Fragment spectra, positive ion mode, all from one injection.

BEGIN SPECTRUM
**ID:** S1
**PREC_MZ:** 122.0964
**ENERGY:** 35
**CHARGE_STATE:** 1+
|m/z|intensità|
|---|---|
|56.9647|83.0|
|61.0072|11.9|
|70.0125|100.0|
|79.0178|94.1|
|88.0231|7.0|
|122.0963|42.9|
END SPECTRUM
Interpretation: The ion is C8H12N+. This scan alone may not settle the call. Much of the strong signal is not assigned to this ion. Retention time: 723 s.

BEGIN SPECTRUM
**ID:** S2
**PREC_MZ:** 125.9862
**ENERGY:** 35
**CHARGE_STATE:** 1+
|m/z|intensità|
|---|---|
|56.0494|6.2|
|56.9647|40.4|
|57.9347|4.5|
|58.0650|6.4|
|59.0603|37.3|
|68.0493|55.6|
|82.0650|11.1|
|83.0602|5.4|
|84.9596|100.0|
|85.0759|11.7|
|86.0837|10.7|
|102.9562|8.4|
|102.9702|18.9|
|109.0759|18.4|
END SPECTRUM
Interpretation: Reads as inorganic or metal-containing ion. This scan alone may not settle the call. Retention time: 723 s.

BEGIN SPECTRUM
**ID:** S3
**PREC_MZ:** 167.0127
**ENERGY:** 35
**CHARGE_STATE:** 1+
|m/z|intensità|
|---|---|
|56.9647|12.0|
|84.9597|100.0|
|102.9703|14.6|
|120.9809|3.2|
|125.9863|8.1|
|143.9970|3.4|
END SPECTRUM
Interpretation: Likely calcium adduct ion: CaC5H7N2O2+. Retention time: 723 s.

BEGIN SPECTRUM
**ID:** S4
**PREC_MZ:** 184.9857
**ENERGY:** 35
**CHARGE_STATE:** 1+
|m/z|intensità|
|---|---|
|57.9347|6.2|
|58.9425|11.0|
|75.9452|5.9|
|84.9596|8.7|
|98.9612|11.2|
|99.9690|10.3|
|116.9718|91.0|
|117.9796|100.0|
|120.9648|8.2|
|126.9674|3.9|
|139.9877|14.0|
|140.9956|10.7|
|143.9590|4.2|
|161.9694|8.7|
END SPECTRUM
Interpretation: Reads as inorganic or metal-containing ion. Retention time: 724 s.

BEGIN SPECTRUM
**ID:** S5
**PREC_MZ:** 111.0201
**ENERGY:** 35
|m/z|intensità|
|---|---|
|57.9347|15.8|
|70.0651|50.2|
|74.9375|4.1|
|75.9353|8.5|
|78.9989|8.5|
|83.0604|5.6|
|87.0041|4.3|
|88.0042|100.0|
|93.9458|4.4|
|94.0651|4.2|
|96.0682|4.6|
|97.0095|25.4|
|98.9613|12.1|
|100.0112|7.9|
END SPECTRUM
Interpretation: Formula: undetermined. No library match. Retention time: 724 s.

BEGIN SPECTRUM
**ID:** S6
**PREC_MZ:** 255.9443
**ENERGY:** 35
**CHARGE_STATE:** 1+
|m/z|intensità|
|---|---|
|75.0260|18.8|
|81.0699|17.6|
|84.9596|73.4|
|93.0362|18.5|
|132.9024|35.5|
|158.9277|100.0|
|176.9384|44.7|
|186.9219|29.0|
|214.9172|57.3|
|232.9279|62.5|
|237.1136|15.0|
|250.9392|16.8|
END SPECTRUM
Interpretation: Reads as inorganic or metal-containing ion. Retention time: 724 s.

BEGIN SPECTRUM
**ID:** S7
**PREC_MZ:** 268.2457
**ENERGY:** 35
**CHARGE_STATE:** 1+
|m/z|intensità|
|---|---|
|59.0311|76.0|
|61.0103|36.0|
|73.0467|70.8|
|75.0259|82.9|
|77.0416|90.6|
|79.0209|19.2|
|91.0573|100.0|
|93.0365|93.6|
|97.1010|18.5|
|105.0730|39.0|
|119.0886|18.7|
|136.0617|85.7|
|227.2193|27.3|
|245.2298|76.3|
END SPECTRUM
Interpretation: Formula: undetermined. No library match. Retention time: 724 s.

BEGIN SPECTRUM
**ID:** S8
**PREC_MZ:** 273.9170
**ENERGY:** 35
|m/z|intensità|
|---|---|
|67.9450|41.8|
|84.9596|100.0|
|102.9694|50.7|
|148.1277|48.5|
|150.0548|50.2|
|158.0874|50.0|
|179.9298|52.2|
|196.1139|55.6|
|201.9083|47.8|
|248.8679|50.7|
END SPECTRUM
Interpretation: Reads as inorganic or metal-containing ion. Retention time: 725 s.

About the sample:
Organism or sample type: Homo sapiens
MS platform: Thermo Orbitrap Fusion Lumos Tribrid
Study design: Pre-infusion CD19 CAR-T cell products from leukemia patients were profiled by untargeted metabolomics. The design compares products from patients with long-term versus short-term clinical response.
This injection: clinical group: leukemia; method: reversed-phase positive mode; material: pre-infusion CD19 CAR-T cells; sample source: CAR-T cells; outcome: Short term responders
Study: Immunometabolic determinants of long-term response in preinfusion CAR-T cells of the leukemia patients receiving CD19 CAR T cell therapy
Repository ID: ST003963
